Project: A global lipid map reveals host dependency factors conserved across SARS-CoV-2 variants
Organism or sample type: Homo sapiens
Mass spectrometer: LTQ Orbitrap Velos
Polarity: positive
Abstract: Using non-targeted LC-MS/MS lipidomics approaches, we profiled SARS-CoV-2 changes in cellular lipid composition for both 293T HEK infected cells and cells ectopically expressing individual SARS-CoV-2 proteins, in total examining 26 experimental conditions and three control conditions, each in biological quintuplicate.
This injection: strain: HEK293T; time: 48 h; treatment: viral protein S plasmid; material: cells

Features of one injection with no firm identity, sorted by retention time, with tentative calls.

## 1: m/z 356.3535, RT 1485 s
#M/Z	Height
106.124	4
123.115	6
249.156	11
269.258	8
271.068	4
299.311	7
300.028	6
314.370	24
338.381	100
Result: Composition C22H46NO2+; not identified further. Much of the strong signal is not assigned to this ion.

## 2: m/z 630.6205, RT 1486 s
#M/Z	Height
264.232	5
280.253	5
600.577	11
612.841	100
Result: Composition C42H80NO2+; not identified further. This scan alone may not settle the call. Much of the strong signal is not assigned to this ion.

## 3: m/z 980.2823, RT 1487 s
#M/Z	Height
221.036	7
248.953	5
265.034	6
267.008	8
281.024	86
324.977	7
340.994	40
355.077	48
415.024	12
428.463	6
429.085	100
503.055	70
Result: Likely siloxane background ion. This scan alone may not settle the call. Estimated probability 0.93.

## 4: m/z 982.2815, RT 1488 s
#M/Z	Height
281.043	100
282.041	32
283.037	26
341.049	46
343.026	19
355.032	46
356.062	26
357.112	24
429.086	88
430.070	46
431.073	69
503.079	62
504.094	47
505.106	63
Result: Likely siloxane background ion. This scan alone may not settle the call. Estimated probability 0.93.

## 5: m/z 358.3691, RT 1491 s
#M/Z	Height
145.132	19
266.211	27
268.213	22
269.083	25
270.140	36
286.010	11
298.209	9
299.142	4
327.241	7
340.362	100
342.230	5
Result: Best ion formula, uncertain: C22H48NO2+. This scan alone may not settle the call.

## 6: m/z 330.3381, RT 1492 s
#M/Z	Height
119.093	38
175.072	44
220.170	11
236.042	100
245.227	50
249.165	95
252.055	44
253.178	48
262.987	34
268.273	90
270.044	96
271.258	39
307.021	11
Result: Best ion formula, uncertain: C20H44NO2+. Much of the strong signal is not assigned to this ion.

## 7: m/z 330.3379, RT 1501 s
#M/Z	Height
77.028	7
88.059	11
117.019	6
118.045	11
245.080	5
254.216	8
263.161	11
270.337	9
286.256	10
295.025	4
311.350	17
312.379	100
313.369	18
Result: Best ion formula, uncertain: C20H44NO2+. Much of the strong signal is not assigned to this ion.

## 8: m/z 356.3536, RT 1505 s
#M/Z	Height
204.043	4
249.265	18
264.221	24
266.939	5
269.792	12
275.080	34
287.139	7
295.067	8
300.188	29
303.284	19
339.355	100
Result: Best ion formula, uncertain: C22H46NO2+. Much of the strong signal is not assigned to this ion.

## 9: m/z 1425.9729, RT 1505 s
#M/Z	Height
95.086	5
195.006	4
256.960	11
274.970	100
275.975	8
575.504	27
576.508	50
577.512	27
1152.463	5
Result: Best ion formula, uncertain: C77H142NaO17P2+. The selected precursor is its M+2 isotope peak. Estimated probability 0.71.

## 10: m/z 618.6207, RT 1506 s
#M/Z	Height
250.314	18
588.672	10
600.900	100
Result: Composition C41H80NO2+; not identified further. This scan alone may not settle the call. Much of the strong signal is not assigned to this ion.

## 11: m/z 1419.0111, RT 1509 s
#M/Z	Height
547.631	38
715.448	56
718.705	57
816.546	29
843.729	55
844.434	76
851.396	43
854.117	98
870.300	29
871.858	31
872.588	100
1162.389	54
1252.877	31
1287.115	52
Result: Best ion formula, uncertain: C77H146NO17P2+. Much of the strong signal is not assigned to this ion.

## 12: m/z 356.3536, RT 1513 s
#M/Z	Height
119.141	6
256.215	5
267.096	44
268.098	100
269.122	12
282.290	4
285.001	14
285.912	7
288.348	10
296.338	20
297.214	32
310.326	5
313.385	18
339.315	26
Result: Composition C22H46NO2+; not identified further. Much of the strong signal is not assigned to this ion.

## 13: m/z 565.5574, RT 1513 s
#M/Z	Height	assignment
95.086	26	C7H11+
97.102	20	C7H13+
99.117	24	C7H15+
109.102	20	C8H13+
111.117	8	C8H15+
113.133	14	C8H17+
123.118	13	C9H15+
127.149	8	C9H19+
141.165	7	C10H21+
239.238	36	C16H31O+
257.249	9	C16H33O2+
297.281	19	C19H37O2+
310.312	7
565.558	100	C37H73O3+ (precursor)
Result: Best ion formula, uncertain: C37H73O3+. This ion alone may not settle the call. Estimated probability 0.70.

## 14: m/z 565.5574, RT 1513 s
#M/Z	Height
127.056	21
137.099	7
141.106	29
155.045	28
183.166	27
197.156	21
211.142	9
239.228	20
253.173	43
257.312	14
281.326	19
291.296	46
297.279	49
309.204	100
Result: Best ion formula, uncertain: C37H73O3+. This ion alone may not settle the call. Much of the strong signal is not assigned to this ion.

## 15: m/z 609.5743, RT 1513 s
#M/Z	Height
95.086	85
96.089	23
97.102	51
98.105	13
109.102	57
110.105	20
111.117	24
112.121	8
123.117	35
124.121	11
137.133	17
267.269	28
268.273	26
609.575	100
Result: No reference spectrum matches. Tentative formulas, best first: C41H73N2O+, score 0.09. By mass alone: 137.133 C10H17+, 123.117 C9H15+, 111.117 C8H15+, 109.102 C8H13+, 97.102 C7H13+, 95.086 C7H11+.

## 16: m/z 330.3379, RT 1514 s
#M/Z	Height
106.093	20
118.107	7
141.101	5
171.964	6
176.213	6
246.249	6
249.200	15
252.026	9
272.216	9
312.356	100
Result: Best ion formula, uncertain: C20H44NO2+. Much of the strong signal is not assigned to this ion.

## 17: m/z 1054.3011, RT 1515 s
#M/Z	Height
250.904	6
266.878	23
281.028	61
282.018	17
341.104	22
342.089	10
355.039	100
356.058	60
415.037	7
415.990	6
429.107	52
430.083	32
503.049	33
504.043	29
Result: Likely siloxane background ion. This scan alone may not settle the call. Estimated probability 0.93.

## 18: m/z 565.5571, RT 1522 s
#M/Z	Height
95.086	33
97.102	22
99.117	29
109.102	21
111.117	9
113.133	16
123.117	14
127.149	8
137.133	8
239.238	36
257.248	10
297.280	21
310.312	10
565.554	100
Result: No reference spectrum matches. Tentative formulas, best first: C37H73O3+, score 0.81. If right, neutral C37H72O3, [M+H]+. Under C37H73O3+: peaks explained: 297.280 C19H37O2+, 257.248 C16H33O2+, 239.238 C16H31O+, 137.133 C10H17+, 127.149 C9H19+, 123.117 C9H15+, 113.133 C8H17+, 111.117 C8H15+, 109.102 C8H13+, 99.117 C7H15+, 97.102 C7H13+, 95.086 C7H11+.

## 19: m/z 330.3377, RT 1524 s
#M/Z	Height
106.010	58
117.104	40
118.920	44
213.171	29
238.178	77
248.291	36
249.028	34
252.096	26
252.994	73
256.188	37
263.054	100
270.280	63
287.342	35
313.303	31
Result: Composition C20H44NO2+; not identified further. Much of the strong signal is not assigned to this ion.

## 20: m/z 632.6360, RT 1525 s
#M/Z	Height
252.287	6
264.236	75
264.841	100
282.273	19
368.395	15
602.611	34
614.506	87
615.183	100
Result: Composition C42H82NO2+; not identified further. This scan alone may not settle the call. Much of the strong signal is not assigned to this ion.

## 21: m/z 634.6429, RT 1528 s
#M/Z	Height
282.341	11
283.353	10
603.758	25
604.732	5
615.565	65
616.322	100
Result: Best ion formula, uncertain: C42H82NO2+. The selected precursor is its M+2 isotope peak.

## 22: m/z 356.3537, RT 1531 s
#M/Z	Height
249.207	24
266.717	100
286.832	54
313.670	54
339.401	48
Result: Composition C22H46NO2+; not identified further. Much of the strong signal is not assigned to this ion.

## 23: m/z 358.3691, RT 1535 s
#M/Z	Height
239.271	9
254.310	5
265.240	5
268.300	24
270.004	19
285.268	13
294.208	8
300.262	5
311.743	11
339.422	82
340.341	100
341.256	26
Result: Composition C22H48NO2+; not identified further. Much of the strong signal is not assigned to this ion.

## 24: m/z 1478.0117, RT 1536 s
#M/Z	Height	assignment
95.086	6	C7H11+
256.960	11	C3H8NaO8P2+
265.255	8
274.970	100	C3H10NaO9P2+
601.521	46
603.537	42
Result: A weak lead: CL 72:5, C81H148O17P2, [M+Na]+. Estimated probability 0.58.

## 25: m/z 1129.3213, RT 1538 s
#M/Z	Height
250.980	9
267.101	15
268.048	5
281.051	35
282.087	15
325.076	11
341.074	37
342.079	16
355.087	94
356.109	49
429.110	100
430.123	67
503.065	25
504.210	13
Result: Likely siloxane background ion. This scan alone may not settle the call. Estimated probability 0.93.

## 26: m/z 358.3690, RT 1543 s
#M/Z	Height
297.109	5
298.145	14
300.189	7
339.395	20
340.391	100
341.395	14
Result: Best ion formula, uncertain: C22H48NO2+. Much of the strong signal is not assigned to this ion.

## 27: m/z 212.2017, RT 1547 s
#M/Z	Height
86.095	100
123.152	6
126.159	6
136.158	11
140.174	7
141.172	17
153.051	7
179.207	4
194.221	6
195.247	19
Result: Best ion formula, uncertain: C13H26NO+. Much of the strong signal is not assigned to this ion.

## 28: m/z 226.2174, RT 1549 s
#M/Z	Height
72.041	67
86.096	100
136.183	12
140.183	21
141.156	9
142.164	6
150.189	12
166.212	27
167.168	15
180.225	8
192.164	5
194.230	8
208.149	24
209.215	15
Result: Likely formula C14H27NO ([M+H]+, ion C14H28NO+). Much of the strong signal is not assigned to this ion.

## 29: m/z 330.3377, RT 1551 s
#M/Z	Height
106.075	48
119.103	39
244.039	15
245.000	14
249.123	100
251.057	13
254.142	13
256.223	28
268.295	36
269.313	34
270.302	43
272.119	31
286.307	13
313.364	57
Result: Best ion formula, uncertain: C20H44NO2+. Much of the strong signal is not assigned to this ion.
